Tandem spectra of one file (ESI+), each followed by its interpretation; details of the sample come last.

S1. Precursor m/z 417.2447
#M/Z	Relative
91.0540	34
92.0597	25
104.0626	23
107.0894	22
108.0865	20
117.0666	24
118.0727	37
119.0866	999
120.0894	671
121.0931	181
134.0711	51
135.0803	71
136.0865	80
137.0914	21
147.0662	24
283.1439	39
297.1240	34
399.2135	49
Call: Fragments with one fitting formula: 136.0865 C7H10N3+, 134.0711 C7H8N3+, 119.0866 C9H11+. tR 0.6 min.

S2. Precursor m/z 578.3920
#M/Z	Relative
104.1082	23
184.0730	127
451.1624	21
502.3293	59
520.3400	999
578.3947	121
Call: Unassigned. tR 1.3 min.

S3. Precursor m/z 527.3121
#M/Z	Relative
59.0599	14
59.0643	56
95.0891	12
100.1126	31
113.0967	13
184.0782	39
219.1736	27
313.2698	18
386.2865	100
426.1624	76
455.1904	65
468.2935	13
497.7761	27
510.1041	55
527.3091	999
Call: Fragments with one fitting formula: 113.0967 C7H13O+, 100.1126 C6H14N+, 59.0599 C2H7N2+. tR 1.4 min.

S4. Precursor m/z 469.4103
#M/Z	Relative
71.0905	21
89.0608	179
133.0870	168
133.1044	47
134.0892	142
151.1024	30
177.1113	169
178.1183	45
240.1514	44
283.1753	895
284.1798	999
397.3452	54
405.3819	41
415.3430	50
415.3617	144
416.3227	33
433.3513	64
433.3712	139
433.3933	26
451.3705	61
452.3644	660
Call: Fragments with one fitting formula: 133.0870 C6H13O3+, 89.0608 C4H9O2+. tR 1.6 min.

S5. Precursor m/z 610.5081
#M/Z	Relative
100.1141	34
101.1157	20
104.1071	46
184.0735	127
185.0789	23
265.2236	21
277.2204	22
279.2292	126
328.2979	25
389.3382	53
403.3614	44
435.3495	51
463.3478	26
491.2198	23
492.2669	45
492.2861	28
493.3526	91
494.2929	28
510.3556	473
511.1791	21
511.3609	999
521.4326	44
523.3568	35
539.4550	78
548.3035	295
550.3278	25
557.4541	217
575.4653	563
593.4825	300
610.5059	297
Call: Ion formula probably C36H68NO6+. Another ion of the same compound would help confirm this. tR 2.0 min.

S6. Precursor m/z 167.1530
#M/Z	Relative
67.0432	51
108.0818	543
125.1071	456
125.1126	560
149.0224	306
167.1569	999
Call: Losses from the precursor: C3H6 to 125.1071. Fragments with one fitting formula: 125.1071 C7H13N2+. tR 3.5 min.

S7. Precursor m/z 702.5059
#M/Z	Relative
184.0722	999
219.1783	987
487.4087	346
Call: Ion formula probably C38H73NO8P+. This scan alone may not settle the call. tR 5.1 min.

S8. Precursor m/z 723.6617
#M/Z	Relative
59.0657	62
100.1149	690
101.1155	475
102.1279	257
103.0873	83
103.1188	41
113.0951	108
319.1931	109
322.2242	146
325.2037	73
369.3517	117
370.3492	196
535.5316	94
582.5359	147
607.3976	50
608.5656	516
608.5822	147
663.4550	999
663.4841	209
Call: Ion formula probably C44H87N2O5+. Another ion of the same compound would help confirm this. tR 8.1 min.

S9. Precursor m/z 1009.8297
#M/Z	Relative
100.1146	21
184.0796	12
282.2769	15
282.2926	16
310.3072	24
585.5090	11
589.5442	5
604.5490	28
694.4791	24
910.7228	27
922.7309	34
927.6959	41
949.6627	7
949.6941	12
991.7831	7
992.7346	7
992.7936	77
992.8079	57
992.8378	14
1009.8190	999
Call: Ion formula probably C59H114N2O8P+. tR 8.8 min.

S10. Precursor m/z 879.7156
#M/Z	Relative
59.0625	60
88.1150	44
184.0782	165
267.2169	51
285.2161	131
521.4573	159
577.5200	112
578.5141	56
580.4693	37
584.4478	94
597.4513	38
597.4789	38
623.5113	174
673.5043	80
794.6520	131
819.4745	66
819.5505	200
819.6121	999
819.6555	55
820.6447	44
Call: Ion formula probably C55H95N2O6+. Another ion of the same compound would help confirm this. tR 9.4 min.

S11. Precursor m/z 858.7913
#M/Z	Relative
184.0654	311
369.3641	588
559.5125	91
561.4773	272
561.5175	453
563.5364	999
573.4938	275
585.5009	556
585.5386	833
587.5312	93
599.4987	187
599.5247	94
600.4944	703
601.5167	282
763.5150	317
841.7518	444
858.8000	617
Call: Composition C55H104NO5+; not identified further. This scan alone may not settle the call. tR 10.6 min.

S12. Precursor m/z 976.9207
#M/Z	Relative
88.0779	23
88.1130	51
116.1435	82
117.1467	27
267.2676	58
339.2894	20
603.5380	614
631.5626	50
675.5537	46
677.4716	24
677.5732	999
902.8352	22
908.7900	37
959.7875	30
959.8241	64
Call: Fragments with one fitting formula: 116.1435 C7H18N+, 88.1130 C5H14N+. tR 10.6 min.

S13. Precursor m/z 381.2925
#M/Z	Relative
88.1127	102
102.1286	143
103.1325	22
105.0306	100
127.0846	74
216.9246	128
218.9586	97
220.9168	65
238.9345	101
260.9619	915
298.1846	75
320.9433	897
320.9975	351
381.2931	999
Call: Fragments with one fitting formula: 102.1286 C6H16N+, 88.1127 C5H14N+. tR 12.5 min.

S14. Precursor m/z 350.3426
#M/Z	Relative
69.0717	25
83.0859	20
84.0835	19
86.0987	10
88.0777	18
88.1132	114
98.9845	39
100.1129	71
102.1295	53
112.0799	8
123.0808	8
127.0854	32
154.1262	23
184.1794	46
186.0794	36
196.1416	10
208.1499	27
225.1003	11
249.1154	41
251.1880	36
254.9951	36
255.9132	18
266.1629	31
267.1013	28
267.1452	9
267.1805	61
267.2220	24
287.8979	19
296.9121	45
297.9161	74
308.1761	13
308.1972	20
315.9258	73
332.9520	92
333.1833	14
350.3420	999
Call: Fragments with one fitting formula: 123.0808 C8H11O+, 100.1129 C6H14N+, 83.0859 C6H11+. tR 14.8 min.

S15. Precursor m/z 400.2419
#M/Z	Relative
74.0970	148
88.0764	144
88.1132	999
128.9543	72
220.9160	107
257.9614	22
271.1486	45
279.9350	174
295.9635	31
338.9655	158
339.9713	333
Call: Fragments with one fitting formula: 88.1132 C5H14N+, 88.0764 C4H10NO+, 74.0970 C4H12N+. tR 16.7 min.

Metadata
Run type: pooled QC
Method: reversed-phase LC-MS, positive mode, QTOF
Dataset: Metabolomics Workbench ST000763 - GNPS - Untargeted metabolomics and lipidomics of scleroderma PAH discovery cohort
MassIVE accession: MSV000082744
